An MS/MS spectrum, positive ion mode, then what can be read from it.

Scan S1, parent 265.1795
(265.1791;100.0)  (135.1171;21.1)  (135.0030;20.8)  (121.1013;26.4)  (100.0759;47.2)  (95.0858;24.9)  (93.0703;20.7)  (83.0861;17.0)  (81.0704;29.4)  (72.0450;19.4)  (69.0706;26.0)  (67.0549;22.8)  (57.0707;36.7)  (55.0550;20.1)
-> Ion formula probably C16H25O3+. The call may need more than this one scan. Retention 1.6 min.
Peak assignments: 265.1791: C16H25O3+ precursor; 135.1171: C10H15+; 121.1013: C9H13+; 95.0858: C7H11+; 93.0703: C7H9+; 83.0861: C6H11+; 81.0704: C6H9+; 69.0706: C5H9+; 67.0549: C5H7+; 57.0707: C4H9+; 55.0550: C4H7+

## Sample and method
MS platform: Q Exactive Plus
Method: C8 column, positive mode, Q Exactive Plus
Run type: standard
Project: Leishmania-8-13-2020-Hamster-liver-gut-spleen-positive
